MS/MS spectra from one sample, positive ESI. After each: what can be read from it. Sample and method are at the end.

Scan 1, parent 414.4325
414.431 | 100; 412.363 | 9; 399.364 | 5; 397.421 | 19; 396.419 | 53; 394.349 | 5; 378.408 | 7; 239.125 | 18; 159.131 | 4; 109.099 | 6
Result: Mass differences fit H2O to 396.419, 2 H2O to 378.408. Best ion formula, uncertain: C26H56NO2+. Confidence 0.58. tR 7.7 min.

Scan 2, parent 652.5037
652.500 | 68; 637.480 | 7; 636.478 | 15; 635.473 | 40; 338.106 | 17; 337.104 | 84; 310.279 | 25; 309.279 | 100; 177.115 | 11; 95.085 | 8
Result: Mass differences fit NH3 to 635.473. Ion C34H70NO10+, likely [M+NH4]+ of C34H66O10; structure open. Class: Fatty Acyls. This scan alone may not settle the call. Confidence 0.83. tR 7.7 min.
Candidates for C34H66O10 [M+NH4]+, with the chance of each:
- 0.47 CCCCCCCCC=CCCCCCCCC(=O)OCCOCCOCCOCCOCCOCCOCCOCCO
- 0.53 other

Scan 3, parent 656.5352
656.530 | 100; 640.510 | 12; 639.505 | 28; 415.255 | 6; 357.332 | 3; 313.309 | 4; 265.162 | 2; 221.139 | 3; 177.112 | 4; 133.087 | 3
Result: Mass differences fit NH3 to 639.505. Ion C34H74NO10+, likely [M+NH4]+ of C34H70O10; structure open. Class: Organooxygen compounds. Confidence 0.80. tR 7.9 min.
Candidates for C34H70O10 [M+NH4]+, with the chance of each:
- 0.51 CCCCCCCCCCCCCCCCOCCOCCOCCOCCOCCOCCOCCOCCOCCO
- 0.49 other

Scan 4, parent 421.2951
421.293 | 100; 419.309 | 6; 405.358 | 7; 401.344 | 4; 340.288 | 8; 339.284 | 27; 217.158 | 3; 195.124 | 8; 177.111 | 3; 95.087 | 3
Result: Best ion formula, uncertain: C23H42NaO5+. This ion alone may not settle the call. tR 7.8 min.

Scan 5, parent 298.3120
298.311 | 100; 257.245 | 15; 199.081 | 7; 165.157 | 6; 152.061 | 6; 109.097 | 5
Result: Best ion formula, uncertain: C19H40NO+. May be an in-source fragment. tR 7.9 min.

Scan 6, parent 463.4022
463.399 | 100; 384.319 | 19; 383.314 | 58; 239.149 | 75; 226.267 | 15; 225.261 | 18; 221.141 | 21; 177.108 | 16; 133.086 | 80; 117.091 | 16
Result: Ion C26H55O6+, likely [M+H]+ of C26H54O6; structure open. Confidence 0.75. tR 8.0 min.
Candidates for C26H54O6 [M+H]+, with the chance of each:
- 0.38 2-[2-[2-[2-(2-hexadecoxyethoxy)ethoxy]ethoxy]ethoxy]ethanol, CCCCCCCCCCCCCCCCOCCOCCOCCOCCOCCO
- 0.05 CCCCCCCCCCCCCC(CC)OCCOCCOCCOCCOCCO
- 0.05 CCCCCCCCOCCOCCOCCOCCOCCOCCCCCCCC
- 0.04 CCCCCCCCCCOCCOCCOCCOCCOCCOCCCCCC
- 0.04 CCCCCCCCC(CCCCCC)COCCOCCOCCOCCOCCO
- 0.44 other

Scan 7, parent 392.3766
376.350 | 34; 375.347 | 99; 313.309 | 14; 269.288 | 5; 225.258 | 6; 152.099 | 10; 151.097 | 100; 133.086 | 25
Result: Mass differences fit NH3 to 375.347. Best ion formula, uncertain: C22H50NO4+. This scan alone may not settle the call. Confidence 0.69. tR 8.1 min.
Candidates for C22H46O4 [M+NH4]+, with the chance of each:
- 0.24 2-[2-(2-hexadecoxyethoxy)ethoxy]ethanol, CCCCCCCCCCCCCCCCOCCOCCOCCO
- 0.76 other

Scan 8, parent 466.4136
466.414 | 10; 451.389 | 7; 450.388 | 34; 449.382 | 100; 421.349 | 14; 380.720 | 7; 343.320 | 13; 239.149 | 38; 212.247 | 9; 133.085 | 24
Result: Mass differences fit NH3 to 449.382. Ion C25H56NO6+, likely [M+NH4]+ of C25H52O6; structure open. This scan alone may not settle the call. Confidence 0.78. tR 7.7 min.
Candidates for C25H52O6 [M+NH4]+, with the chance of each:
- 0.33 CCCCCCCCCCCCCCCOCCOCCOCCOCCOCCO
- 0.05 CC(C)CCCC(C)CCCC(C)CCOCCOCCOCCOCCOCCO
- 0.62 other

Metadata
Organism or sample type: Homo sapiens
Mass spectrometer: maXis
Material: skin swab
Title: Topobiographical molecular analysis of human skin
